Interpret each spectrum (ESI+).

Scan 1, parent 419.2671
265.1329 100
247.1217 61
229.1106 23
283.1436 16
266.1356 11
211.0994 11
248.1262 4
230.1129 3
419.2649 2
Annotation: Formula candidates: C27H35N2O2+ 0.14. Elutes at 368 s.

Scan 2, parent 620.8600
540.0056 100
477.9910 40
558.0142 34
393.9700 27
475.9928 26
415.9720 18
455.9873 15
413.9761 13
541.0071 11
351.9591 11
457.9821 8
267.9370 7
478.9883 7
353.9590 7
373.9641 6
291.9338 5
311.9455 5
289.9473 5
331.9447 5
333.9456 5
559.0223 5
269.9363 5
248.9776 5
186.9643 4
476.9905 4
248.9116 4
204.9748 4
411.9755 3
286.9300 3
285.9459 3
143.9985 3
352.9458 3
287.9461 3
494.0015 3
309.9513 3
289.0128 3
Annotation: Likely inorganic or metal-containing ion. Confidence 0.80. Elutes at 254 s.

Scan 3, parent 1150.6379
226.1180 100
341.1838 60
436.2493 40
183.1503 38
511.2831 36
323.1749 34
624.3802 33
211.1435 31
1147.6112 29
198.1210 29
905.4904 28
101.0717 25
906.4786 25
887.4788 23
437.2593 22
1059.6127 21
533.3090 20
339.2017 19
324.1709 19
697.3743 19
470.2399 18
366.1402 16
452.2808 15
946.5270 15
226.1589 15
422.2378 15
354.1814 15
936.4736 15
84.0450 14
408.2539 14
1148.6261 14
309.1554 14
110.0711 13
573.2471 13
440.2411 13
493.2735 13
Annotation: Low-mass fragments fit 110.0711 C5H8N3+, 101.0717 C4H9N2O+, 84.0450 C4H6NO+. Elutes at 301 s.

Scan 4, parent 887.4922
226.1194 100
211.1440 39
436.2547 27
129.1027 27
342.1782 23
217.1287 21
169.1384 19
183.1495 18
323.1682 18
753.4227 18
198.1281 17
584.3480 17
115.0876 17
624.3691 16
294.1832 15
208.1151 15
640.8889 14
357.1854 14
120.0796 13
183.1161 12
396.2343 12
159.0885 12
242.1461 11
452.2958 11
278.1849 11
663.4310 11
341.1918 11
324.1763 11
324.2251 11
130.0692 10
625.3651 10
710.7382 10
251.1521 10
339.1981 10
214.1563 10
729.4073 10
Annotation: Low-mass fragments fit 129.1027 C6H13N2O+. Elutes at 298 s.

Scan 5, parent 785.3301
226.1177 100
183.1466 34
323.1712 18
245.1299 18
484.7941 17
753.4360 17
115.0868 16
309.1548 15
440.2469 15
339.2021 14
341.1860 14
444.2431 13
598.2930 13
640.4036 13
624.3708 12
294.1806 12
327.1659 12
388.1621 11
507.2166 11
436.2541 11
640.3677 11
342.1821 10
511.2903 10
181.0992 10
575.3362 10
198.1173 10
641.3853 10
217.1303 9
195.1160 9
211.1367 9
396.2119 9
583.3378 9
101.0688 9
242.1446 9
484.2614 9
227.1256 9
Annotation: Low-mass fragments fit 115.0868 C5H11N2O+. Elutes at 307 s.

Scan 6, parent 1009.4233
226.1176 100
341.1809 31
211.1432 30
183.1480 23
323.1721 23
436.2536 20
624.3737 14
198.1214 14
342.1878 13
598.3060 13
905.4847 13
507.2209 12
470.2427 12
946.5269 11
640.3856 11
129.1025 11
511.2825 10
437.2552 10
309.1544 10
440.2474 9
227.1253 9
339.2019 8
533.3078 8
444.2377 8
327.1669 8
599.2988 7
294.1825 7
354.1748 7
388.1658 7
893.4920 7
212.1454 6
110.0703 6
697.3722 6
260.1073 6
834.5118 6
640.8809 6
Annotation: Low-mass fragments fit 129.1025 C6H13N2O+. Elutes at 305 s.

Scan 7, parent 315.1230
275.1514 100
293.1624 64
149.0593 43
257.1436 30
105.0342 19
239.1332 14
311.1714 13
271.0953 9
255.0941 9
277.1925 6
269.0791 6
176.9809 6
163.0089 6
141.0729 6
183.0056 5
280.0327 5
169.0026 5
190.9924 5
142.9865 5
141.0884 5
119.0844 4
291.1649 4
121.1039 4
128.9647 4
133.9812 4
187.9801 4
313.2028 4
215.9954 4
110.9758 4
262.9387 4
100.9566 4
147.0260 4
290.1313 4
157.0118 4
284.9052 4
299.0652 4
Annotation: Best ion formula, uncertain: C18H19O5+. This scan alone may not settle the call. Much of the strong signal is not assigned to this ion. Elutes at 425 s.

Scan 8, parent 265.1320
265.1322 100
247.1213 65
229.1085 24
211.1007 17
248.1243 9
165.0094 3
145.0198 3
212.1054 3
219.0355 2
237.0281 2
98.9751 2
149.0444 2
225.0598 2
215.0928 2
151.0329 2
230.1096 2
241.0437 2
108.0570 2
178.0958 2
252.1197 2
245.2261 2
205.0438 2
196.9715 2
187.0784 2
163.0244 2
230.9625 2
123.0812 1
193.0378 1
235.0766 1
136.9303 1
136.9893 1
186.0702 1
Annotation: Best ion formula, uncertain: C17H17N2O+. This scan alone may not settle the call. Elutes at 368 s.

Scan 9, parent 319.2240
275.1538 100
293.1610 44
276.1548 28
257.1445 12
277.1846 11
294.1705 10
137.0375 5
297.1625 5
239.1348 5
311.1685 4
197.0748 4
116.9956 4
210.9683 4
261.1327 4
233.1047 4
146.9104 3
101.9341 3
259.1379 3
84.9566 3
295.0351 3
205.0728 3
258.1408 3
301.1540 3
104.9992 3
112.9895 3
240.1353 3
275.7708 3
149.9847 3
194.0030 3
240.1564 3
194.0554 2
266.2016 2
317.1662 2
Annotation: Ion formula C18H32NaO3+; adduct and structure open. Another ion of the same compound would help confirm this. Much of the strong signal is not assigned to this ion. Elutes at 419 s.

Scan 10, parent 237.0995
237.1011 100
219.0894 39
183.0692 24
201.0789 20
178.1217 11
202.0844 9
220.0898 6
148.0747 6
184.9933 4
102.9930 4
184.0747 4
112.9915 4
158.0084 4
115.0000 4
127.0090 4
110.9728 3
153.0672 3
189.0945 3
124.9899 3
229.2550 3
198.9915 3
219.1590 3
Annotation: Formula candidates: C9H18ClN2O3+ 0.15. Losses from the precursor: H2O to 219.0894, 2 H2O to 201.0789. Elutes at 311 s.

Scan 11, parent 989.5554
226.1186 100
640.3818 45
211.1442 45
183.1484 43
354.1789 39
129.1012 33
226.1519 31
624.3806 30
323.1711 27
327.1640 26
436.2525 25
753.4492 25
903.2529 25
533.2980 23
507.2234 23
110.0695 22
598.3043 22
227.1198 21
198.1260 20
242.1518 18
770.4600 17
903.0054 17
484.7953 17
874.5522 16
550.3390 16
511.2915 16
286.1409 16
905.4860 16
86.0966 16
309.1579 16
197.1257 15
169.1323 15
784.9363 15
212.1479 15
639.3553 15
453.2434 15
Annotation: Low-mass fragments fit 86.0966 C5H12N+. Elutes at 323 s.

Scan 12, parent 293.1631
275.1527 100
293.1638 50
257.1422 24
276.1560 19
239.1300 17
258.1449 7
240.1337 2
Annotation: Losses from the precursor: H2O to 275.1527, 2 H2O to 257.1422. Elutes at 417 s.

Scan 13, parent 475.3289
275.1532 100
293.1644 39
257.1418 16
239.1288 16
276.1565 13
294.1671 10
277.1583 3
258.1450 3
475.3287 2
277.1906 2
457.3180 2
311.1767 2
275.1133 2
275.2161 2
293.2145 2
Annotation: Formula candidates: C29H44N2NaO2+ 0.10. Elutes at 422 s.

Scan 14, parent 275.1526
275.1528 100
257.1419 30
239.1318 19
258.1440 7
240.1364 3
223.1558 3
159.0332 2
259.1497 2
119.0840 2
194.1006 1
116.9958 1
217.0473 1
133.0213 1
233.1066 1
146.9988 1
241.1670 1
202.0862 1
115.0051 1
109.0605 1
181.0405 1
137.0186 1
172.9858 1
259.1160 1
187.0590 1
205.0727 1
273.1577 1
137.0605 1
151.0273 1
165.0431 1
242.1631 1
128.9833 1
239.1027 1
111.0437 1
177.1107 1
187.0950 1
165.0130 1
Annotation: Losses from the precursor: H2O to 257.1419, 2 H2O to 239.1318. Elutes at 421 s.

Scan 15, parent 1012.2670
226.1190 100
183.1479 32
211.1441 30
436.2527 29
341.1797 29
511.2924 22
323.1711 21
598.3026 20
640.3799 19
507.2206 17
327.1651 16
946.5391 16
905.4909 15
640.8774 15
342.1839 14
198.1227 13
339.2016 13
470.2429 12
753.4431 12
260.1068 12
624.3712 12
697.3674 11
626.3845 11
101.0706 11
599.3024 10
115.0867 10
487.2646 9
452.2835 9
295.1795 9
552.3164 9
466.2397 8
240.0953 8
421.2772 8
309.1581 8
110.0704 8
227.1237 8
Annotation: Low-mass fragments fit 115.0867 C5H11N2O+, 101.0706 C4H9N2O+. Elutes at 303 s.

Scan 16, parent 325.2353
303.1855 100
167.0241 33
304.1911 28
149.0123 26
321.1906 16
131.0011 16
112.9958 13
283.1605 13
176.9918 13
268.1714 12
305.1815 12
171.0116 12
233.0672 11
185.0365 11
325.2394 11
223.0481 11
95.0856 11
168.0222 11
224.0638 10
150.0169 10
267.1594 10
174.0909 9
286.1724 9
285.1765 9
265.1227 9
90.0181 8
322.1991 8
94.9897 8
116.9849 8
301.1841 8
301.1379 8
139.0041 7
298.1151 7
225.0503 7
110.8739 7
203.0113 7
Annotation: Ion formula C17H34NaO4+; adduct and structure open. Another ion of the same compound would help confirm this. Much of the strong signal is not assigned to this ion. Elutes at 432 s.

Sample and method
Species: Homo sapiens
Instrument: maXis
Study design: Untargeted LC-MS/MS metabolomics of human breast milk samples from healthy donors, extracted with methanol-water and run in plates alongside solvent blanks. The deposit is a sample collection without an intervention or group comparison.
Material: breast milk
Extract: methanol-water (4:1)
Method: positive ESI, C18 RP-UPLC, maXis Impact, 5 uL injection
Clinical group: healthy
